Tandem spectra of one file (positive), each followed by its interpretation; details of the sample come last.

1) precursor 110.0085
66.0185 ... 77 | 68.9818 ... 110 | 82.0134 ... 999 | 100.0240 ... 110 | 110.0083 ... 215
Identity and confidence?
Reads as magnesium adduct ion (MgC3H4NO2+). Observed at 0.8 min.

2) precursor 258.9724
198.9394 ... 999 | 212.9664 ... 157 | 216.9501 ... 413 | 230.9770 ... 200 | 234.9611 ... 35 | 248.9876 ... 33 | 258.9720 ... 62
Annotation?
Likely inorganic or metal-containing ion. Observed at 0.9 min.

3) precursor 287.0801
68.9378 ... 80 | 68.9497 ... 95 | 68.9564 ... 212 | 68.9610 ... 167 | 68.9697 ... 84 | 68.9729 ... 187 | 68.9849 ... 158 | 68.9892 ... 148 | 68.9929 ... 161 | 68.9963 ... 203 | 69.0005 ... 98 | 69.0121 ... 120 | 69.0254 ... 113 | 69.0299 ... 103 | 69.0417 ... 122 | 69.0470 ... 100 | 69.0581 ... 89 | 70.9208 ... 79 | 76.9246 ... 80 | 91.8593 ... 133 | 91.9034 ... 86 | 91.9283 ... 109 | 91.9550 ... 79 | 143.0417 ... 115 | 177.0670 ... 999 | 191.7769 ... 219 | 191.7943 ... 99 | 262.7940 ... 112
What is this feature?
Tentative composition C9H21O6P2+. This scan alone may not settle the call. Some main peaks are unassigned, so the spectrum may be mixed. Observed at 1.1 min.

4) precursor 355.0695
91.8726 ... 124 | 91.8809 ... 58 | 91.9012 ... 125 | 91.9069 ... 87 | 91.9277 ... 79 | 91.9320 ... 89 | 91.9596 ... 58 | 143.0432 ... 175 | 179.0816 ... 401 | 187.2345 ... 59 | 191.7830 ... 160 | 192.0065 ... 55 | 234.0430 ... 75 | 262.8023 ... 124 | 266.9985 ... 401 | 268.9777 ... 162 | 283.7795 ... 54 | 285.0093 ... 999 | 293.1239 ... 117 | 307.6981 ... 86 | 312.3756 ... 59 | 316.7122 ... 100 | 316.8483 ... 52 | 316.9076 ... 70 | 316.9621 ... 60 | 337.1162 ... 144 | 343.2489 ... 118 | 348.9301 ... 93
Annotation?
Likely siloxane background ion. This scan alone may not settle the call. Observed at 1.3 min.

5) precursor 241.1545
68.9400 ... 81 | 68.9443 ... 51 | 68.9534 ... 86 | 68.9565 ... 72 | 68.9614 ... 92 | 68.9663 ... 59 | 68.9783 ... 112 | 68.9824 ... 64 | 68.9881 ... 70 | 68.9966 ... 57 [C3HO2+ (loss of C9H20N2O)] | 69.0077 ... 66 [C2HN2O+ (loss of C10H20O2)] | 69.0121 ... 65 | 69.0197 ... 43 | 69.0276 ... 60 | 69.0428 ... 58 | 84.0804 ... 255 [C5H10N+ (loss of C7H11NO3)] | 91.8602 ... 43 | 91.8842 ... 57 | 91.8925 ... 48 | 91.9079 ... 50 | 98.0962 ... 42 [C6H12N+ (loss of C6H9NO3)] | 128.1066 ... 297 [C7H14NO+ (loss of C5H7NO2)] | 143.0350 ... 61 | 144.1017 ... 145 [C7H14NO2+ (loss of C5H7NO)] | 168.1016 ... 67 [C9H14NO2+ (loss of C3H7NO)] | 191.7698 ... 69 | 196.0963 ... 999 [C10H14NO3+ (loss of C2H7N)] | 213.1593 ... 40 [C11H21N2O2+ (loss of CO)]
Which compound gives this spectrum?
Ion C12H21N2O3+, likely [M+H]+ of C12H20N2O3; structure open. Observed at 1.4 min.
Structure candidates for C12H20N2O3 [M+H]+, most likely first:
  O=C(NC1(C(=O)O)CCCC1)C1CCCCN1, p=10%
  other, p=90%

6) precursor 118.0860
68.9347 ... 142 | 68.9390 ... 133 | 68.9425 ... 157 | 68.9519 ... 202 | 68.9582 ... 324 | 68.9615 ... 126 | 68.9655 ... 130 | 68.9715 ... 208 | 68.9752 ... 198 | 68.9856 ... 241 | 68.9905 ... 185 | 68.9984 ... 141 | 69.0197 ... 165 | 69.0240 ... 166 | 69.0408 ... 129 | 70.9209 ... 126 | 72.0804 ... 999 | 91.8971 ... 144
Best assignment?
Ion formula C5H12NO2+; adduct and structure open. Some main peaks are unassigned, so the spectrum may be mixed. Observed at 1.9 min.

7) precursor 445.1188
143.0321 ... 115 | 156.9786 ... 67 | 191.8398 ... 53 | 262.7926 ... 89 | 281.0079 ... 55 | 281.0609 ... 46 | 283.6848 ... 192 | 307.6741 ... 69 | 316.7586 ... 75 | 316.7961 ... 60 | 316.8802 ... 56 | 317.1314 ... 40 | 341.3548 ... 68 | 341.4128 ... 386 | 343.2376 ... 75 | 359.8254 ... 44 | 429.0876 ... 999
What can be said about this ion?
Likely siloxane background ion. This scan alone may not settle the call. Observed at 2.2 min.

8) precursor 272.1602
68.9197 ... 57 | 68.9243 ... 71 | 68.9278 ... 68 | 68.9322 ... 118 | 68.9364 ... 63 | 68.9411 ... 150 | 68.9483 ... 117 | 68.9528 ... 90 | 68.9572 ... 96 | 68.9616 ... 85 | 68.9685 ... 115 | 68.9783 ... 160 | 68.9824 ... 199 | 68.9885 ... 61 | 69.0111 ... 84 | 69.0201 ... 78 | 69.0284 ... 85 | 69.0363 ... 74 | 70.9213 ... 54 | 91.8801 ... 77 | 91.8866 ... 55 | 91.9061 ... 70 | 128.1725 ... 55 | 143.0326 ... 92 | 156.9777 ... 59 | 191.8247 ... 71 | 227.1022 ... 999 [C10H15N2O4+ (loss of C2H7N)] | 262.7986 ... 114
What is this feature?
Tentative composition C12H22N3O4+. Observed at 2.4 min.

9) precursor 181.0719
68.9274 ... 62 | 68.9316 ... 75 | 68.9368 ... 68 | 68.9437 ... 88 | 68.9477 ... 92 | 68.9504 ... 93 | 68.9548 ... 116 | 68.9599 ... 93 | 68.9649 ... 66 | 68.9692 ... 76 | 68.9727 ... 113 | 68.9761 ... 93 | 68.9798 ... 101 | 68.9850 ... 88 | 68.9943 ... 71 | 69.0018 ... 80 | 69.0202 ... 77 | 69.0371 ... 57 | 69.0538 ... 54 | 91.8708 ... 60 | 91.9249 ... 53 | 110.0709 ... 103 [C5H8N3+ (loss of C2HNO2)] | 124.0502 ... 85 [C5H6N3O+ (loss of C2H3NO)] | 137.0817 ... 999 [C6H9N4+ (loss of CO2)] | 138.0658 ... 369 [C6H8N3O+ (loss of HNCO)] | 143.0306 ... 71 | 163.0611 ... 886 [C7H7N4O+ (loss of H2O)] | 181.0715 ... 487 [precursor]
Annotation?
Tentatively Theobromine, Cn1cnc2c1c(=O)[nH]c(=O)n2C (C7H8N4O2, [M+H]+). Observed at 2.9 min.
Structure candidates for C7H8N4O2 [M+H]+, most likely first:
  Theobromine, Cn1cnc2c1c(=O)[nH]c(=O)n2C, p=62%
  Paraxanthine, Cn1c(O)nc2ncn(C)c2c1=O, p=4%
  other, p=34%

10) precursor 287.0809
68.9235 ... 53 | 68.9274 ... 61 | 68.9341 ... 41 | 68.9405 ... 98 | 68.9442 ... 135 | 68.9500 ... 53 | 68.9529 ... 64 | 68.9584 ... 93 | 68.9646 ... 127 | 68.9697 ... 77 | 68.9769 ... 52 | 68.9830 ... 54 | 68.9868 ... 65 | 68.9977 ... 101 [C3HO2+] | 69.0141 ... 92 | 69.0230 ... 65 | 69.0313 ... 52 | 69.0396 ... 55 | 69.0549 ... 47 | 69.0717 ... 45 | 91.8658 ... 47 | 91.8832 ... 50 | 91.8960 ... 53 | 91.9204 ... 43 | 143.0326 ... 80 | 168.1861 ... 44 | 177.0671 ... 999 [C7H14O3P+ (loss of C2H7O3P)] | 262.7921 ... 65
What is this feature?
Tentative composition C9H21O6P2+. This scan alone may not settle the call. Observed at 2.9 min.
Structure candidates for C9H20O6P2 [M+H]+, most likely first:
  CCC1(COP(C)(=O)OC)COP(C)(=O)OC1, p=24%
  other, p=76%

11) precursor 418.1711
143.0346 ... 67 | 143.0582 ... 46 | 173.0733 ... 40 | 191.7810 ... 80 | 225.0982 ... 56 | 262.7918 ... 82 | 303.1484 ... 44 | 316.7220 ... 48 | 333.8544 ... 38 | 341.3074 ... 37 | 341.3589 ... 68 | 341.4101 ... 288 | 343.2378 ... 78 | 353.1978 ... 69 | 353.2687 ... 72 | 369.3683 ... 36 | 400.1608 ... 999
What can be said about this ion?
Mass differences fit H2O to 400.1608. No formula scored well. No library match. Observed at 3.0 min.

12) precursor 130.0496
68.9229 ... 55 | 68.9281 ... 78 | 68.9325 ... 69 | 68.9394 ... 110 | 68.9433 ... 137 | 68.9494 ... 85 | 68.9532 ... 86 | 68.9579 ... 68 | 68.9653 ... 159 | 68.9707 ... 165 | 68.9772 ... 66 | 68.9841 ... 96 | 68.9929 ... 75 | 68.9979 ... 122 [C3HO2+ (loss of C2H7NO)] | 69.0026 ... 75 | 69.0068 ... 56 | 69.0098 ... 45 | 69.0140 ... 131 | 69.0238 ... 55 | 69.0304 ... 125 | 69.0470 ... 99 | 69.0801 ... 50 | 70.9206 ... 77 | 84.0440 ... 999 [C4H6NO+ (loss of CH2O2)] | 91.8681 ... 91 | 91.8895 ... 76 | 91.9151 ... 86 | 91.9656 ... 53
Which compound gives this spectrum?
Ion C5H8NO3+, likely [M+H]+ of C5H7NO3; structure open. Observed at 3.0 min.

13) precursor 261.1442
68.9447 ... 47 | 68.9537 ... 43 | 68.9570 ... 40 | 68.9611 ... 95 | 68.9665 ... 36 | 68.9708 ... 63 | 68.9756 ... 52 | 68.9833 ... 78 | 68.9886 ... 88 | 68.9948 ... 38 | 69.0018 ... 55 | 69.0159 ... 70 | 69.0315 ... 73 | 69.0482 ... 68 | 69.0648 ... 52 | 69.0817 ... 42 | 86.0960 ... 413 [C5H12N+ (loss of C6H9NO5)] | 91.8658 ... 54 | 91.8925 ... 59 | 91.9130 ... 38 | 91.9388 ... 37 | 132.1014 ... 999 [C6H14NO2+ (loss of C5H7NO3)] | 143.0287 ... 61 | 191.7771 ... 56 | 198.1111 ... 45 [C10H16NO3+ (loss of CH5NO2)] | 198.1496 ... 39 | 243.1343 ... 88 [C11H19N2O4+ (loss of H2O)] | 244.1171 ... 278 [C11H18NO5+ (loss of NH3)]
Best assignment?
[M+H]+ of C11H20N2O5; probably gamma-Glutamylleucine, CC(C)CC(NC(=O)CCC(N)C(=O)O)C(=O)O or a near isomer. Observed at 3.9 min.
Structure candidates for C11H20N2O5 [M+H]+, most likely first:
  gamma-Glutamylleucine, CC(C)CC(NC(=O)CCC(N)C(=O)O)C(=O)O, p=43%
  gamma-Glu-Ile, CCC(C)C(NC(=O)CCC(N)C(=O)O)C(=O)O, p=12%
  other, p=45%

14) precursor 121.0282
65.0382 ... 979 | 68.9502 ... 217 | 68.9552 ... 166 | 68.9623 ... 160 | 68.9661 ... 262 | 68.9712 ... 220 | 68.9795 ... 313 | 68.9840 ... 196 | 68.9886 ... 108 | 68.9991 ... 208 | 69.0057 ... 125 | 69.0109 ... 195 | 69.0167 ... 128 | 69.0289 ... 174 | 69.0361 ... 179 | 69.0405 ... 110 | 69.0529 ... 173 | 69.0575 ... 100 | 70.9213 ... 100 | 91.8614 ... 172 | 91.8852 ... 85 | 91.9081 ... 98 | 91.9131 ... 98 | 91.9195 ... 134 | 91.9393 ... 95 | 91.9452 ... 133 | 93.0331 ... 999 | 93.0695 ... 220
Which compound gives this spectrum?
Ion formula C7H5O2+; adduct and structure open. Some main peaks are unassigned, so the spectrum may be mixed. Observed at 5.2 min.

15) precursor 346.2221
91.8696 ... 170 | 91.8761 ... 136 | 91.8918 ... 137 | 91.9050 ... 119 | 91.9210 ... 93 | 91.9301 ... 73 | 91.9439 ... 85 | 91.9521 ... 82 | 91.9625 ... 75 | 91.9689 ... 93 | 91.9761 ... 73 | 139.1114 ... 199 [C9H15O+] | 143.0330 ... 147 | 185.1169 ... 342 [C10H17O3+ (loss of C7H15NO3)] | 191.7824 ... 80 | 191.7879 ... 79 | 191.8088 ... 86 | 191.8559 ... 132 | 191.8826 ... 91 | 211.0733 ... 67 | 241.1427 ... 999 [C13H21O4+ (loss of C4H11NO2)] | 262.7978 ... 155 | 269.1381 ... 107 [C14H21O5+ (loss of C3H11NO)] | 287.1480 ... 170 [C14H23O6+ (loss of C3H9N)] | 316.7413 ... 89 | 317.0180 ... 106 | 341.3756 ... 82 | 343.2431 ... 104
Annotation?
Tentative composition C17H32NO6+. Observed at 5.9 min.

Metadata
Organism or sample type: Homo sapiens
MS platform: LTQ Orbitrap
Run details: time: 0 min; treatment: bilberry (Vaccinium myrtillus) supplement; method: positive ionization, DDA, LTQ Orbitrap; material: urine
Title: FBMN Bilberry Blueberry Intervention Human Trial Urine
